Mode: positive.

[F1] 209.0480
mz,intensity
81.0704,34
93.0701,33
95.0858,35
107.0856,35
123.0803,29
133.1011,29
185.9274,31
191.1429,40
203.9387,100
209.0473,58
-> Reads as inorganic or metal-containing ion. This scan alone may not settle the call. RT 6.9 min.

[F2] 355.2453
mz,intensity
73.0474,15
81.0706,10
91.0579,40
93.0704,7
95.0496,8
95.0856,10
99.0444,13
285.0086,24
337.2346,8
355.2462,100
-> Mass differences fit H2O to 337.2346. Fragments with one fitting formula: 99.0444 C5H7O2+, 95.0856 C7H11+, 95.0496 C6H7O+, 93.0704 C7H9+. RT 6.8 min.

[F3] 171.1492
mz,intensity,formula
55.0549,10,C4H7+
72.0450,81,C3H6NO+ loss of C6H13N
83.0861,27,C6H11+ loss of C3H8N2O
89.0714,100,C3H9N2O+ loss of C6H10
129.0697,2,
143.0858,3,
148.9771,4,
156.0938,5,
171.1493,90,precursor
-> C9H19N2O+; most likely C9H18N2O as [M+H]+. No structure assigned. RT 6.9 min.
Possible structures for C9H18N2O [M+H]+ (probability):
- 3-Cyclohexyl-1,1-dimethylurea, CN(C)C(=O)NC1CCCCC1 28%
- something else 72%

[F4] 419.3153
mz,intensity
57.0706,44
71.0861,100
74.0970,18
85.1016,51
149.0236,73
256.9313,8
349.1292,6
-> Fragments with one fitting formula: 85.1016 C6H13+, 74.0970 C4H12N+, 71.0861 C5H11+. RT 7.0 min.

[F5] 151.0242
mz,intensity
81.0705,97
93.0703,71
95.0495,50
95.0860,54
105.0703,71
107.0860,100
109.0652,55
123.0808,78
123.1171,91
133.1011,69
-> Tentative composition C4H7O6+. Possibly formed in the source. Much of the strong signal is not assigned to this ion. RT 6.9 min.

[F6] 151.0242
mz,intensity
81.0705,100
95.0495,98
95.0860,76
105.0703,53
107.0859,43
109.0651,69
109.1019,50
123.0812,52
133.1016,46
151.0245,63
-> Not annotated. RT 7.3 min.

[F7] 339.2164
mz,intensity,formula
67.0548,36,C5H7+
69.0341,100,C4H5O+
81.0703,62,C6H9+
95.0859,39,C7H11+
107.0855,36,C8H11+
109.1016,39,C8H13+
121.1009,32,C9H13+
127.0392,55,C6H7O3+
217.9019,67,
321.2056,36,
-> C19H31O5+; most likely C19H30O5 as [M+H]+. No structure assigned. RT 7.1 min.

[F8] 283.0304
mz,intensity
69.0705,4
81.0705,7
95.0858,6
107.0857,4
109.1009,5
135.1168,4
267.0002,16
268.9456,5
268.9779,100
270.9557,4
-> Reads as inorganic or metal-containing ion. This scan alone may not settle the call. RT 6.9 min.

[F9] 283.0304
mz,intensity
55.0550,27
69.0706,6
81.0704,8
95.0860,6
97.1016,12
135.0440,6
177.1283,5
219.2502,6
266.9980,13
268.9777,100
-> Reads as inorganic or metal-containing ion. This scan alone may not settle the call. RT 6.7 min.

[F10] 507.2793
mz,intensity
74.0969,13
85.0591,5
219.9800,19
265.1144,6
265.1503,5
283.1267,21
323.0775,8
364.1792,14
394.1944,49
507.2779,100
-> C23H40N4NaO7+; most likely C23H40N4O7 as [M+Na]+. No structure assigned. RT 7.1 min.

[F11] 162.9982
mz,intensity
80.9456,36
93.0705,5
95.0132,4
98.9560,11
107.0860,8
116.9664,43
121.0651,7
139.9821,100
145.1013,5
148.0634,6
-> Reads as inorganic or metal-containing ion. RT 6.7 min.

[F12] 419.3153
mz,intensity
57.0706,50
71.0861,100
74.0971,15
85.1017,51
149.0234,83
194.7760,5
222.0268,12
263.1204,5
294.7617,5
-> Fragments with one fitting formula: 149.0234 C8H5O3+, 85.1017 C6H13+, 71.0861 C5H11+. Possible markers: 149.0234 (phthalate). RT 7.3 min.

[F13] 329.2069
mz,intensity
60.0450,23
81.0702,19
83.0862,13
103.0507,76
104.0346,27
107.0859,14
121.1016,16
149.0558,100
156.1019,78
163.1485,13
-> Fragments with one fitting formula: 163.1485 C12H19+, 156.1019 C8H14NO2+, 121.1016 C9H13+, 107.0859 C8H11+, 104.0346 C3H6NO3+, 103.0507 C3H7N2O2+, 83.0862 C6H11+, 81.0702 C6H9+, 60.0450 C2H6NO+. RT 7.1 min.

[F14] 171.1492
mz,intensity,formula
55.0551,11,C4H7+
69.0704,6,C5H9+
72.0450,88,C3H6NO+ loss of C6H13N
83.0862,26,C6H11+ loss of C3H8N2O
89.0715,100,C3H9N2O+ loss of C6H10
95.0859,6,C7H11+ loss of C2H8N2O
148.9771,4,
156.0940,2,
171.1493,92,precursor
-> C9H19N2O+; most likely C9H18N2O as [M+H]+. No structure assigned. RT 7.3 min.
Possible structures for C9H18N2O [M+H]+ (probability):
- 3-Cyclohexyl-1,1-dimethylurea, CN(C)C(=O)NC1CCCCC1 28%
- something else 72%

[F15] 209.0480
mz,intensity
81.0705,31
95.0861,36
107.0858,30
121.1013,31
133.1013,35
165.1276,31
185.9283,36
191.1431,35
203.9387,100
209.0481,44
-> Reads as inorganic or metal-containing ion. This scan alone may not settle the call. RT 6.7 min.

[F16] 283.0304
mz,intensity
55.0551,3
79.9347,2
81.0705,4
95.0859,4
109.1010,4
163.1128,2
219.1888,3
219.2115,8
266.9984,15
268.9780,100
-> Reads as inorganic or metal-containing ion. This scan alone may not settle the call. RT 7.1 min.

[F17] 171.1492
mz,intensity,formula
55.0550,11,C4H7+
72.0450,88,C3H6NO+ loss of C6H13N
83.0860,25,C6H11+ loss of C3H8N2O
89.0714,100,C3H9N2O+ loss of C6H10
93.0702,6,C7H9+ loss of C2H10N2O
95.0860,7,C7H11+ loss of C2H8N2O
97.0651,9,C6H9O+ loss of C3H10N2
135.1168,6,
156.0935,10,
171.1492,91,precursor
-> C9H19N2O+; most likely C9H18N2O as [M+H]+. No structure assigned. RT 6.7 min.
Possible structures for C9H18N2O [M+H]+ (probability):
- 3-Cyclohexyl-1,1-dimethylurea, CN(C)C(=O)NC1CCCCC1 24%
- something else 76%

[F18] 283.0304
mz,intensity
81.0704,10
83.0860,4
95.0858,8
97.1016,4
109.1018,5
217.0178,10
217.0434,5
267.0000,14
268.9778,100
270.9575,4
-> Reads as inorganic or metal-containing ion. This scan alone may not settle the call. RT 7.0 min.

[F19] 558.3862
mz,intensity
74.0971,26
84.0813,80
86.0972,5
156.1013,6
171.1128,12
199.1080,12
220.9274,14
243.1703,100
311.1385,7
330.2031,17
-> Fragments with one fitting formula: 171.1128 C8H15N2O2+, 84.0813 C5H10N+. Possible markers: 84.0813 (lysine or pipecolate immonium). RT 6.9 min.

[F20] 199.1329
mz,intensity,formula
69.0706,16,C5H9+
74.0970,100,
93.0704,18,C7H9+
95.0860,14,C7H11+
100.0761,33,
111.0446,15,C6H7O2+ loss of C5H12O
121.1014,34,C9H13+ loss of C2H6O3
123.0808,20,C8H11O+ loss of C3H8O2
139.1120,14,C9H15O+ loss of C2H4O2
163.1118,45,C11H15O+ loss of 2 H2O
-> C11H19O3+; most likely C11H18O3 as [M+H]+. No structure assigned. RT 7.0 min.

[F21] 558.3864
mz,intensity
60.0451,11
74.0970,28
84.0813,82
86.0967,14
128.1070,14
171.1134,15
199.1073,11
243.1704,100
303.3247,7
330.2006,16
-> Tentative formulas, best first: C27H52N5O7+, score 0.11. Fragments with one fitting formula: 171.1134 C8H15N2O2+, 128.1070 C7H14NO+, 86.0967 C5H12N+, 84.0813 C5H10N+, 74.0970 C4H12N+. Possible markers: 84.0813 (lysine or pipecolate immonium). RT 7.1 min.

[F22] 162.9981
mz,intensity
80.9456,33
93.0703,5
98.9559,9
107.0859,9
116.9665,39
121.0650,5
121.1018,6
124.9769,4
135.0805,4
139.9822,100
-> Reads as inorganic or metal-containing ion. This scan alone may not settle the call. RT 7.3 min.

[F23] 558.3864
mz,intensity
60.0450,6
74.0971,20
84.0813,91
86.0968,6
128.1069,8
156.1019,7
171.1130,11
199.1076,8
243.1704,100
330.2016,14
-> Fragments with one fitting formula: 171.1130 C8H15N2O2+, 156.1019 C8H14NO2+, 128.1069 C7H14NO+, 86.0968 C5H12N+, 84.0813 C5H10N+, 74.0971 C4H12N+. Possible markers: 84.0813 (lysine or pipecolate immonium). RT 7.0 min.

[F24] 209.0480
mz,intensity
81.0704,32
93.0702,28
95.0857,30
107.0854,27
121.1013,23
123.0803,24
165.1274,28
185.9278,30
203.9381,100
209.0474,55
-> Reads as inorganic or metal-containing ion. This scan alone may not settle the call. RT 6.8 min.

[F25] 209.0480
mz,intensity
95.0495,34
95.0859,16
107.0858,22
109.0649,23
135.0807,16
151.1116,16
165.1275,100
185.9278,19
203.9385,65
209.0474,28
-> Reads as inorganic or metal-containing ion. This scan alone may not settle the call. RT 7.3 min.

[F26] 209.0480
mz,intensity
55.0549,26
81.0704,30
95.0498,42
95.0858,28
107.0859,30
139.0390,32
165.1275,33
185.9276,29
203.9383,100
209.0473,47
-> Reads as inorganic or metal-containing ion. This scan alone may not settle the call. RT 6.9 min.

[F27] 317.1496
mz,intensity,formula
134.0601,4,C8H8NO+
152.0706,9,C8H10NO2+
201.1389,4,
229.1336,100,C14H17N2O+ loss of C3H4O3
243.1491,6,C15H19N2O+ loss of C2H2O3
255.1488,9,C16H19N2O+ loss of CH2O3
257.1286,50,C15H17N2O2+ loss of C2H4O2
271.1439,36,C16H19N2O2+ loss of CH2O2
289.1545,36,C16H21N2O3+ loss of CO
299.1385,18,
-> C17H21N2O4+; most likely C17H20N2O4 as [M+H]+. No structure assigned. RT 7.0 min.
Possible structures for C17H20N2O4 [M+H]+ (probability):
- CCC1=C(C)C(=O)NC1=Cc1[nH]c(C=O)c(CCC(=O)O)c1C (in silico) 11%
- CCC1=C(C)C(=Cc2[nH]c(C=O)c(CCC(=O)O)c2C)NC1=O (in silico) 5%
- something else 84%

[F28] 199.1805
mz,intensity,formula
69.0706,5,C5H9+
72.0450,6,C3H6NO+
74.0970,100,C4H12N+
83.0858,7,C6H11+
100.0761,30,C5H10NO+ loss of C6H13N
140.1069,5,C8H14NO+ loss of C3H9N
157.1014,6,
163.1117,6,
194.9434,5,
199.1807,24,precursor
-> [M+H]+ of C11H22N2O; a weak lead is 3-cyclohexyl-1,1-diethylurea, CCN(CC)C(=O)NC1CCCCC1 or something close to it. RT 6.9 min.
Possible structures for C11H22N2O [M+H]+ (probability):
- 3-cyclohexyl-1,1-diethylurea, CCN(CC)C(=O)NC1CCCCC1 30%
- something else 70%

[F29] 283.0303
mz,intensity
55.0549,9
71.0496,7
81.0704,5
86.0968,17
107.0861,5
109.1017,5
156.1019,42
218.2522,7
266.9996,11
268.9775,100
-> Reads as inorganic or metal-containing ion. This scan alone may not settle the call. RT 7.2 min.

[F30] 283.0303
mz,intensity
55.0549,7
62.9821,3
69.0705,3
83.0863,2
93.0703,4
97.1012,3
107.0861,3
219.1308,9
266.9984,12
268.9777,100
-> Reads as inorganic or metal-containing ion. This scan alone may not settle the call. RT 6.8 min.

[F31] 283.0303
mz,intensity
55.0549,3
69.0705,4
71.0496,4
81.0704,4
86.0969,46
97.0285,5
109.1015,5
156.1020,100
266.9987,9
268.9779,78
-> Reads as inorganic or metal-containing ion. This scan alone may not settle the call. RT 7.3 min.

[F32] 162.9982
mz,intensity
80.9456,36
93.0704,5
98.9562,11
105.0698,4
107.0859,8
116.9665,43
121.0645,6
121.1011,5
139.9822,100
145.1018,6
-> Reads as inorganic or metal-containing ion. RT 6.9 min.

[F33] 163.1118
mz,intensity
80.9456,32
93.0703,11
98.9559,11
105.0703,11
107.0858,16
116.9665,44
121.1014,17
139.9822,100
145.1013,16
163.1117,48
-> Tentative composition C11H15O+. Much of the strong signal is not assigned to this ion. RT 7.1 min.

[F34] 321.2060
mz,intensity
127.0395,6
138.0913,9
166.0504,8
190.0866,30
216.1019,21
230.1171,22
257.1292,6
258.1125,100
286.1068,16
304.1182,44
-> Tentative composition C19H29O4+. The call may need more than this one scan. Much of the strong signal is not assigned to this ion. RT 6.8 min.

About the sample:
Source: Nostoc punctiforme PCC 73102
Mass spectrometer: Q Exactive HF
Preparation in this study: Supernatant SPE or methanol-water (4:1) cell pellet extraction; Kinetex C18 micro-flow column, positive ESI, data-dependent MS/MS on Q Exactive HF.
This injection: extract: solid-phase extraction of supernatant; material: culture supernatant (SPE); method: C18 reverse phase, positive ESI, Q Exactive HF
Study: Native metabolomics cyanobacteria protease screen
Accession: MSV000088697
